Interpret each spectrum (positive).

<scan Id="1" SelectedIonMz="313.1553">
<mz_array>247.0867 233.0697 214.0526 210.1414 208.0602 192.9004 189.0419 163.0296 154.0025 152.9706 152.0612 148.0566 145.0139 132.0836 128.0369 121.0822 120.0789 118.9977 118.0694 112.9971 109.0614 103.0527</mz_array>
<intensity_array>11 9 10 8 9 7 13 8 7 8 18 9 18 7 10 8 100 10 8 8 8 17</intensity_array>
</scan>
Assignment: [M+H]+ of C18H20N2O3; a weak lead is Phe-Phe, NC(Cc1ccccc1)C(=O)NC(Cc1ccccc1)C(=O)O or something close to it. (p = 0.57). It comes off at 215 s.
Possible structures for C18H20N2O3 [M+H]+ (probability): Phe-Phe, NC(Cc1ccccc1)C(=O)NC(Cc1ccccc1)C(=O)O: 0.57 | not listed: 0.43
Fragment ions: 109.0614 = C2H9N2O3+ | 112.9971 = C3HN2O3+ | 152.0612 = C12H8+• | 189.0419 = C10H7NO3+• | 233.0697 = C15H9N2O+ (C3H12O2 lost) | 247.0867 = C16H11N2O+ (C2H10O2 lost)

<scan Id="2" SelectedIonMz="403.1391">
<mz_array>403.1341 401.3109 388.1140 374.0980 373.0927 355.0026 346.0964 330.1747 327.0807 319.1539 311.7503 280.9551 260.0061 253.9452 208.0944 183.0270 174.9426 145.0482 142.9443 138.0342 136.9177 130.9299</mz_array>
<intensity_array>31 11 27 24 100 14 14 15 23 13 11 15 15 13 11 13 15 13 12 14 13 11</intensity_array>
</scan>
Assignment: Best ion formula, uncertain: C21H23O8+. Much of the strong signal is not assigned to this ion. It comes off at 334 s.

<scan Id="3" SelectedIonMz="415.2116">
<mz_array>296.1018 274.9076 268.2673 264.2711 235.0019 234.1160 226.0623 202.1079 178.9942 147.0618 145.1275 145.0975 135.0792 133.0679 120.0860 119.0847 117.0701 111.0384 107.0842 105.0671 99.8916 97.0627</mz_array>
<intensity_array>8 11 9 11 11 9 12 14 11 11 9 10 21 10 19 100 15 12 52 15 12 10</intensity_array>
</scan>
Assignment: Composition C24H31O6+; not identified further. It comes off at 363 s.

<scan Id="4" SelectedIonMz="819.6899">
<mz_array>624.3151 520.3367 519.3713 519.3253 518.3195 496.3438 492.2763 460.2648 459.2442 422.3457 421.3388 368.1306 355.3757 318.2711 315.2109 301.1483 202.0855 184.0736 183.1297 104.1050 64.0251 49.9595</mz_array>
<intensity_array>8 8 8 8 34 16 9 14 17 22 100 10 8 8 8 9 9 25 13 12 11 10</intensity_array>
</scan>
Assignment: Best ion formula, uncertain: C46H92N4NaO6+. This ion alone may not settle the call. (p = 0.60). It comes off at 404 s.
Fragment ions: 202.0855 = C12H12NO2+ | 301.1483 = C10H22N4NaO5+ | 315.2109 = C24H27+ | 422.3457 = C22H48NO6+

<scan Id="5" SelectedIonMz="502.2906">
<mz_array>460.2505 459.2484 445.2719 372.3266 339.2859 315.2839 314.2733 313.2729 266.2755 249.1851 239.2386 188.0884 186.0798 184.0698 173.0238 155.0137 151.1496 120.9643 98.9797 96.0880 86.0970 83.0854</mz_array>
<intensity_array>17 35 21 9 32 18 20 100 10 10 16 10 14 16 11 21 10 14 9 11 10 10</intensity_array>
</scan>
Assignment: Tentatively the lipid LPE 18:1 (C23H46NO7P, [M+Na]+). (p = 0.58). It comes off at 412 s.
Fragment ions: 83.0854 = C6H11+ | 86.0970 = C5H12N+ | 188.0884 = C6H15NNaO4+ | 249.1851 = C16H25O2+ | 313.2729 = C19H37O3+ | 339.2859 = C19H40NaO3+ | 445.2719 = C23H42O6P+ (H4NNaO lost) | 459.2484 = C21H41NaO7P+ (C2H5N lost)

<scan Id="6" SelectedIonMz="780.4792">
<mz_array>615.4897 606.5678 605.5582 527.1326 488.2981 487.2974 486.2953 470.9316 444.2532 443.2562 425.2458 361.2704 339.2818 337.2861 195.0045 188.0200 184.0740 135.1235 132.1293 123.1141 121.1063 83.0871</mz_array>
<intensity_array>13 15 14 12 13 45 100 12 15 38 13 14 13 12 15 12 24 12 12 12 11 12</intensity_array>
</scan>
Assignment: Tentatively the lipid PS 36:6 (C42H70NO10P, [M+H]+). (p = 0.58). It comes off at 424 s.
Fragment ions: 184.0740 = C5H15NO4P+ | 195.0045 = C5H8O6P+ | 337.2861 = C18H42O3P+ | 443.2562 = C23H40O6P+ | 486.2953 = C25H45NO6P+ | 615.4897 = C39H68O3P+

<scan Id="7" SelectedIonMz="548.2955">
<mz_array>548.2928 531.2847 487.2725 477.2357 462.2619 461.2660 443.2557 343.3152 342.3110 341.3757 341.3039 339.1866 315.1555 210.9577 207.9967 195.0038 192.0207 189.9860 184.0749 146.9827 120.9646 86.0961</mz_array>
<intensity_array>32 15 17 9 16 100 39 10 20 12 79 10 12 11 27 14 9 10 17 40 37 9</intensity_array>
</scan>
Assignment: Tentatively the lipid LPS 18:0 (C24H48NO9P, [M+Na]+). (p = 0.56). It comes off at 437 s.
Fragment ions: 86.0961 = C5H12N+ | 184.0749 = C12H10NO+ | 207.9967 = C3H8NNaO6P+ | 315.1555 = C12H28O7P+ | 341.3039 = C21H41O3+ | 342.3110 = C22H41NNa+ | 443.2557 = C23H40O6P+ | 462.2619 = C22H41NO7P+ (C2H7NaO2 lost) | 548.2928 = C24H48NNaO9P+ (precursor)

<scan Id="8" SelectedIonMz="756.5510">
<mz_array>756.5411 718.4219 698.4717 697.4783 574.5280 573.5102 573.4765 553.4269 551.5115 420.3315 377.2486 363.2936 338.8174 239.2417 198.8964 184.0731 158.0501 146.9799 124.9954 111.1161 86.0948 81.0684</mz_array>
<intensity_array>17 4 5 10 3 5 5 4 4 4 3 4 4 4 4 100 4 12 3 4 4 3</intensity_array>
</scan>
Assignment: Ion C42H79NO8P+, likely [M+H]+ of C42H78NO8P; structure open. Class: Glycerophospholipids. (p = 0.93). It comes off at 486 s.
Fragment ions: 184.0731 = C5H15NO4P+ | 697.4783 = C39H70O8P+ (C3H9N lost) | 698.4717 = C38H69NO8P+ (C4H10 lost)

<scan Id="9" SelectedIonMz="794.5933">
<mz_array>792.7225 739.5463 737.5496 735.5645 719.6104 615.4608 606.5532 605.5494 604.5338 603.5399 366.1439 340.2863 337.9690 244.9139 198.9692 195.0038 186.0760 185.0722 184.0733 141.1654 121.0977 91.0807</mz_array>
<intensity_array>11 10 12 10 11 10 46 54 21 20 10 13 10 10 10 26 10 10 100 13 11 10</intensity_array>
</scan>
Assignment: Best ion formula, uncertain: C42H85NO10P+. (p = 0.75). It comes off at 493 s.
Fragment ions: 184.0733 = C5H15NO4P+ | 195.0038 = C5H8O6P+ | 605.5494 = C39H73O4+ | 615.4608 = C31H68O9P+ | 739.5463 = C39H80O10P+ (C3H5N lost)

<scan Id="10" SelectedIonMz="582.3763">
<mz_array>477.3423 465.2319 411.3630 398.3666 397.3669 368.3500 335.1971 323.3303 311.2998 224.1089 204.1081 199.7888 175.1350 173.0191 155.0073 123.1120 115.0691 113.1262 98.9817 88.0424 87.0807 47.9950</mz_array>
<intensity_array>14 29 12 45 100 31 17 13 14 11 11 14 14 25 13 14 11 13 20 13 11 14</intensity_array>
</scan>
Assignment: Probably LPS 22:0, C28H56NO9P, as [M+H]+. It comes off at 534 s.

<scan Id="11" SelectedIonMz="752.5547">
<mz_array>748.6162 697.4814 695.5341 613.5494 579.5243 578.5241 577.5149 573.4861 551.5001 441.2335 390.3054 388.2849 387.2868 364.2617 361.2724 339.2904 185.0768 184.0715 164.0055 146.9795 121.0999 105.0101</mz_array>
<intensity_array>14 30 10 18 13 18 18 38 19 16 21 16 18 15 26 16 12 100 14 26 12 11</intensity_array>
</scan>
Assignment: Best ion formula, uncertain: C43H79NO7P+. (p = 0.58). It comes off at 535 s.
Fragment ions: 339.2904 = C21H39O3+ | 361.2724 = C23H37O3+ | 387.2868 = C25H39O3+ | 388.2849 = C24H38NO3+ | 551.5001 = C35H67O4+ | 573.4861 = C37H65O4+ | 577.5149 = C37H69O4+ | 578.5241 = C33H73NO4P+ | 695.5341 = C41H76O6P+ (C2H3NO lost)

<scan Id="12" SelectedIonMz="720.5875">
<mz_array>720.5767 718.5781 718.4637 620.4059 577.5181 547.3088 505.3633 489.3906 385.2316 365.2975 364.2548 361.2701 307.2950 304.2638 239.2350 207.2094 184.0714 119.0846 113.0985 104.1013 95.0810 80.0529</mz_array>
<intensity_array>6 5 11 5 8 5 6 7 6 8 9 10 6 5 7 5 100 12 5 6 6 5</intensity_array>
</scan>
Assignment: Best ion formula, uncertain: C40H83NO7P+. A better scan would help confirm this. It comes off at 547 s.

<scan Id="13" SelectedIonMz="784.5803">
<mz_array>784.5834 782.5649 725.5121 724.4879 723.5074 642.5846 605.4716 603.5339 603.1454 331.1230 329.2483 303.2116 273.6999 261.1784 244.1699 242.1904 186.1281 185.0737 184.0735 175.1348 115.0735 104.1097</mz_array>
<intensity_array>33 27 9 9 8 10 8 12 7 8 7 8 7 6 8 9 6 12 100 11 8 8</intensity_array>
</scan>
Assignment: Probably PC 36:3, C44H82NO8P, as [M+H]+. (p = 0.75). It comes off at 596 s.
Fragment ions: 175.1348 = C12H17N+• | 184.0735 = C5H15NO4P+ | 186.1281 = C13H16N+ | 242.1904 = C17H24N+ | 244.1699 = C16H22NO+ | 303.2116 = C23H27+ | 329.2483 = C22H33O2+ | 603.5339 = C39H71O4+ | 605.4716 = C37H66O4P+ | 725.5121 = C41H74O8P+ (C3H9N lost) | 784.5834 = C44H83NO8P+ (precursor)

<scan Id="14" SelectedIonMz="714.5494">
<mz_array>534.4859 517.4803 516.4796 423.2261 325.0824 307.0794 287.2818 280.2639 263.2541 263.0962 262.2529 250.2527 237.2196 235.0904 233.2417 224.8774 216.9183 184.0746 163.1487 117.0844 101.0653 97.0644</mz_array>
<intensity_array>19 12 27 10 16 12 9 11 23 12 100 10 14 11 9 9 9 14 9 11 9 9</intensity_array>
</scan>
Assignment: Probably HexCer 34:2;O3, C40H75NO9, as [M+H]+. (p = 0.75). It comes off at 610 s.
Fragment ions: 97.0644 = C6H9O+ | 163.1487 = C12H19+ | 184.0746 = C12H10NO+ | 237.2196 = C16H29O+ | 250.2527 = C17H32N+ | 262.2529 = C18H32N+ | 280.2639 = C18H34NO+ | 516.4796 = C34H62NO2+ | 534.4859 = C34H64NO3+

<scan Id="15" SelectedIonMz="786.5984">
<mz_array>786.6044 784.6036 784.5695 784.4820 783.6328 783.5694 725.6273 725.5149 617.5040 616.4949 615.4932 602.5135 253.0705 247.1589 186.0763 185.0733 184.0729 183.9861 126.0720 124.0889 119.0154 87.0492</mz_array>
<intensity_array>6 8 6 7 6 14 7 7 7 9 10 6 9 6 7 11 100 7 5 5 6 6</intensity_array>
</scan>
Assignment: Best ion formula, uncertain: C44H85NO8P+. Class: Glycerophospholipids. (p = 0.84). It comes off at 645 s.
Fragment ions: 184.0729 = C5H15NO4P+ | 602.5135 = C38H68NO4+ | 786.6044 = C44H85NO8P+ (precursor)

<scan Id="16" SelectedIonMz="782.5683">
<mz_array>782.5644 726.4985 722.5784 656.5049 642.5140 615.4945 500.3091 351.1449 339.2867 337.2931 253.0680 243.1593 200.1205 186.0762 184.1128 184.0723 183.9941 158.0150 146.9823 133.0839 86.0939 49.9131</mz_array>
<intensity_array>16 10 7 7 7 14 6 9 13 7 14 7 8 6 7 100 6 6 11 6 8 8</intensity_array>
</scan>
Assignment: Probably PC 36:4, C44H80NO8P, as [M+H]+. (p = 0.90). It comes off at 671 s.
Fragment ions: 184.0723 = C5H15NO4P+ | 184.1128 = C13H14N+ | 243.1593 = C13H23O4+ | 615.4945 = C39H67O5+ | 782.5644 = C44H81NO8P+ (precursor)

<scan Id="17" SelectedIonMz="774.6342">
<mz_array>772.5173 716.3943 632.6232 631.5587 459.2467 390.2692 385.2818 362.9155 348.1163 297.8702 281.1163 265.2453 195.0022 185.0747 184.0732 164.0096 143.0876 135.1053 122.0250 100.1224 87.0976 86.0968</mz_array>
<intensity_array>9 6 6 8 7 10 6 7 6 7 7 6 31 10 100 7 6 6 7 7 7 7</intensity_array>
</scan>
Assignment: Best ion formula, uncertain: C44H89NO7P+. (p = 0.58). It comes off at 797 s.
Fragment ions: 86.0968 = C5H12N+ | 164.0096 = C4H7NO4P+ | 184.0732 = C5H15NO4P+

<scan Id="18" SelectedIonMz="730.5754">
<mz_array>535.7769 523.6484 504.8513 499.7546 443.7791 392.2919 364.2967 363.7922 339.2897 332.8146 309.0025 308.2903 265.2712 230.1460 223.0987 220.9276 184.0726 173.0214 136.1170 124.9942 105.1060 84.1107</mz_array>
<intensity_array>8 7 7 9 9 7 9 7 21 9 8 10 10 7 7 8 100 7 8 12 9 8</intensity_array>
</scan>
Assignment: Best ion formula, uncertain: C41H81NO7P+. (p = 0.58). It comes off at 802 s.
Fragment ions: 173.0214 = C3H10O6P+ | 184.0726 = C5H15NO4P+ | 339.2897 = C21H39O3+ | 364.2967 = C19H43NO3P+

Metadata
Organism: Homo sapiens
Mass spectrometer: maXis
Sample metadata: time: day -80; clinical group: non-cystic fibrosis; material: sputum; method: maXis
Project: Rapid Response non-CF1
Tags: sputum
